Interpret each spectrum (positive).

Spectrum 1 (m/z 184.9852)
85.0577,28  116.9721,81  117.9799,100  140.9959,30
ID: Likely inorganic or metal-containing ion. Confidence 0.65. RT 2.7 min. Collision energy 50.

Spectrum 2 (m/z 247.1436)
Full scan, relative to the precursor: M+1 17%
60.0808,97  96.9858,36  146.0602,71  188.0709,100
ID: [M]+ of C14H19N2O2; best candidate, uncertain: Hypaphorine, C[N+](C)(C)C(Cc1c[nH]c2ccccc12)C(=O)O. Confidence 0.68. RT 2.7 min. Collision energy 50.
Fragment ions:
60.0808: C3H10N+
146.0602: C9H8NO+
188.0709: C11H10NO2+ loss of C3H9N
Candidates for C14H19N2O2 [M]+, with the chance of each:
Hypaphorine, C[N+](C)(C)C(Cc1c[nH]c2ccccc12)C(=O)O, p=68%
not listed, p=32%

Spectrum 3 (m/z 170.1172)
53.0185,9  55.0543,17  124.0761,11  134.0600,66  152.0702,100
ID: Composition C9H16NO2+; not identified further. This scan alone may not settle the call. Much of the strong signal is not assigned to this ion. The spectrum may be mixed. RT 2.7 min. Collision energy 50.

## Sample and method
Instrument: Thermo Orbitrap Exploris 240
This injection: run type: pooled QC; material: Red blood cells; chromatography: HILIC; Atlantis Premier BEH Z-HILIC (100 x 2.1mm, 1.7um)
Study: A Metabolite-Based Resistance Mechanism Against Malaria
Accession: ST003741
